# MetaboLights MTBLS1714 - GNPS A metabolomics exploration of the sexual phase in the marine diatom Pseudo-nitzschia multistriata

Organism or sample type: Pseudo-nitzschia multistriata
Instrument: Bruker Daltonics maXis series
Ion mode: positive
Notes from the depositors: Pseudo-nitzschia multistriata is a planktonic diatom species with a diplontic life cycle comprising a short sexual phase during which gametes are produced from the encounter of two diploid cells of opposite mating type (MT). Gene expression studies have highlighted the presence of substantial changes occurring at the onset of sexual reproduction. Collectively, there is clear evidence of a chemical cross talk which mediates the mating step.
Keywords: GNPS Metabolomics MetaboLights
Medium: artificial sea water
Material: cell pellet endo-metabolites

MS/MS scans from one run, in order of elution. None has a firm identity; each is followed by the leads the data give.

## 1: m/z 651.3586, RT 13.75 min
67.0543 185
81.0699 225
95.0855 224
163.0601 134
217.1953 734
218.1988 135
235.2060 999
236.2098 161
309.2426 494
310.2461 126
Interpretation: Best ion formula, uncertain: C31H55O14+.
Fragment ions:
  m/z 67.0543 C5H7+
  m/z 81.0699 C6H9+
  m/z 95.0855 C7H11+
  m/z 163.0601 C6H11O5+
  m/z 217.1953 C16H25+
  m/z 235.2060 C16H27O+
  m/z 309.2426 C19H33O3+

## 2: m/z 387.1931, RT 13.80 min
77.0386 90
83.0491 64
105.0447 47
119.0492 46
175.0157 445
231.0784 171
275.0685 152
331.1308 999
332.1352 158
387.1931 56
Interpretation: Best ion formula, uncertain: C21H27N2O5+. This scan alone may not settle the call.

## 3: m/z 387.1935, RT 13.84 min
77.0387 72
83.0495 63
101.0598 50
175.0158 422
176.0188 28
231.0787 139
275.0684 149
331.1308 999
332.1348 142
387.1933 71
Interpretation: Mass differences fit C4H8 to 331.1308. Candidate ion formulas, none certain: C19H32O6P+, score 0.59; C24H28NaO3+, score 0.10. If C19H32O6P+: fragment formulas: 331.1308 C15H24O6P+, 275.0684 C11H16O6P+, 231.0787 C10H16O4P+, 175.0158 C6H8O4P+, 101.0598 C5H9O2+, 83.0495 C5H7O+, 77.0387 C6H5+.

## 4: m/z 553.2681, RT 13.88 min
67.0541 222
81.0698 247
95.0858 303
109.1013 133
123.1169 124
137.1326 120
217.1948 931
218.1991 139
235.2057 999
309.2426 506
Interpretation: A weak lead: SQMG 16:2, C25H44O11S, [M+H]+. Confidence 0.50.
Fragment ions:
  m/z 67.0541 C5H7+
  m/z 81.0698 C6H9+
  m/z 95.0858 C7H11+
  m/z 109.1013 C8H13+
  m/z 123.1169 C9H15+
  m/z 137.1326 C10H17+
  m/z 217.1948 C16H25+
  m/z 235.2057 C16H27O+
  m/z 309.2426 C19H33O3+

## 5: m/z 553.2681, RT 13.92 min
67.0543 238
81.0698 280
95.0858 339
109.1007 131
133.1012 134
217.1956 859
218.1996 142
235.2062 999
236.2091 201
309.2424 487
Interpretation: A weak lead: SQMG 16:2, C25H44O11S, [M+H]+. Confidence 0.51.
Fragment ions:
  m/z 67.0543 C5H7+
  m/z 81.0698 C6H9+
  m/z 95.0858 C7H11+
  m/z 109.1007 C8H13+
  m/z 133.1012 C10H13+
  m/z 217.1956 C16H25+
  m/z 235.2062 C16H27O+
  m/z 309.2424 C19H33O3+

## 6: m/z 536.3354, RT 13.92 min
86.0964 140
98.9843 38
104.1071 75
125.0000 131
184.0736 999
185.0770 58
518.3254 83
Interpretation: Ion C26H51NO8P+, likely [M+H]+ of C26H50NO8P; structure open. Class: Glycerophospholipids. Confidence 0.98.
Fragment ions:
  m/z 86.0964 C5H12N+
  m/z 104.1071 C5H14NO+
  m/z 125.0000 C2H6O4P+
  m/z 184.0736 C5H15NO4P+
  m/z 518.3254 C26H49NO7P+ (H2O lost)

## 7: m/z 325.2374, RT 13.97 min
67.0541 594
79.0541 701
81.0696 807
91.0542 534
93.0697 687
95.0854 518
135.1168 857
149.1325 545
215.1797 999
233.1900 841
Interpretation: Likely the lipid MG 16:3 (C19H32O4, [M+H]+). Confidence 0.87.
Fragment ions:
  m/z 67.0541 C5H7+
  m/z 79.0541 C6H7+
  m/z 81.0696 C6H9+
  m/z 91.0542 C7H7+
  m/z 93.0697 C7H9+
  m/z 95.0854 C7H11+
  m/z 135.1168 C10H15+
  m/z 149.1325 C11H17+
  m/z 215.1797 C16H23+
  m/z 233.1900 C16H25O+ (C3H8O3 lost)

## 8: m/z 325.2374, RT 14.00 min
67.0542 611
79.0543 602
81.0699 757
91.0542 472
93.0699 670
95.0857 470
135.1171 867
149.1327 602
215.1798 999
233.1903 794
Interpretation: Likely the lipid MG 16:3 (C19H32O4, [M+H]+). Confidence 0.87.
Fragment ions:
  m/z 67.0542 C5H7+
  m/z 79.0543 C6H7+
  m/z 81.0699 C6H9+
  m/z 91.0542 C7H7+
  m/z 93.0699 C7H9+
  m/z 95.0857 C7H11+
  m/z 135.1171 C10H15+
  m/z 149.1327 C11H17+
  m/z 215.1798 C16H23+
  m/z 233.1903 C16H25O+ (C3H8O3 lost)

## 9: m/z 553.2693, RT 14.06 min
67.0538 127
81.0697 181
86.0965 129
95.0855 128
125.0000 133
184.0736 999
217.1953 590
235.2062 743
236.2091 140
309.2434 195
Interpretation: Fragments with one fitting formula: 95.0855 C7H11+, 86.0965 C5H12N+, 81.0697 C6H9+, 67.0538 C5H7+.

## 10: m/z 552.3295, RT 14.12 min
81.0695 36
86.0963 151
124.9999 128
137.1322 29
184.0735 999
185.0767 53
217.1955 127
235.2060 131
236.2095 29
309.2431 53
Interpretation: A weak lead: PC 18:1;O, C26H50NO9P, [M+H]+. Confidence 0.71.
Fragment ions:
  m/z 86.0963 C5H12N+
  m/z 124.9999 C2H6O4P+
  m/z 184.0735 C5H15NO4P+
  m/z 217.1955 C16H25+
  m/z 235.2060 C16H27O+
  m/z 309.2431 C19H33O3+

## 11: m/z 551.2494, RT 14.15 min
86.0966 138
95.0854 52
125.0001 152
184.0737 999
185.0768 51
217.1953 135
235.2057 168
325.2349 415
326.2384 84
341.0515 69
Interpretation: Fragments with one fitting formula: 95.0854 C7H11+, 86.0966 C5H12N+.

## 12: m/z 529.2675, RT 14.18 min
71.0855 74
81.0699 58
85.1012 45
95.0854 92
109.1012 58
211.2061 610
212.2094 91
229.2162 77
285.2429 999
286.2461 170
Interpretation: Likely the lipid SQMG 14:0 (C23H44O11S, [M+H]+). Confidence 0.81.
Fragment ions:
  m/z 71.0855 C5H11+
  m/z 81.0699 C6H9+
  m/z 85.1012 C6H13+
  m/z 95.0854 C7H11+
  m/z 109.1012 C8H13+
  m/z 211.2061 C14H27O+
  m/z 229.2162 C14H29O2+
  m/z 285.2429 C17H33O3+

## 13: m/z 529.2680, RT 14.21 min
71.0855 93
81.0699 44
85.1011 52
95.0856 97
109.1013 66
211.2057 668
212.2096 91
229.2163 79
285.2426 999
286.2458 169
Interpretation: Likely the lipid SQMG 14:0 (C23H44O11S, [M+H]+). Confidence 0.81.
Fragment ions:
  m/z 71.0855 C5H11+
  m/z 81.0699 C6H9+
  m/z 85.1011 C6H13+
  m/z 95.0856 C7H11+
  m/z 109.1013 C8H13+
  m/z 211.2057 C14H27O+
  m/z 229.2163 C14H29O2+
  m/z 285.2426 C17H33O3+

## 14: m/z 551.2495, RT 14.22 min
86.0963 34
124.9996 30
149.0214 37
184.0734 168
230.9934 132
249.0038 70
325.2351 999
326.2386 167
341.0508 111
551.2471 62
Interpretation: A weak lead: SQMG 14:0, C23H44O11S, [M+Na]+. Confidence 0.53.
Fragment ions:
  m/z 184.0734 C9H12O4+•
  m/z 325.2351 C17H34NaO4+
  m/z 341.0508 C9H18NaO10S+
  m/z 551.2471 precursor

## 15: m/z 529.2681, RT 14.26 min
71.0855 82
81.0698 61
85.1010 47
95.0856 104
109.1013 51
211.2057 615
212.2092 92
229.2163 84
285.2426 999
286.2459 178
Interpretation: Likely the lipid SQMG 14:0 (C23H44O11S, [M+H]+). Confidence 0.81.
Fragment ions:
  m/z 71.0855 C5H11+
  m/z 81.0698 C6H9+
  m/z 85.1010 C6H13+
  m/z 95.0856 C7H11+
  m/z 109.1013 C8H13+
  m/z 211.2057 C14H27O+
  m/z 229.2163 C14H29O2+
  m/z 285.2426 C17H33O3+
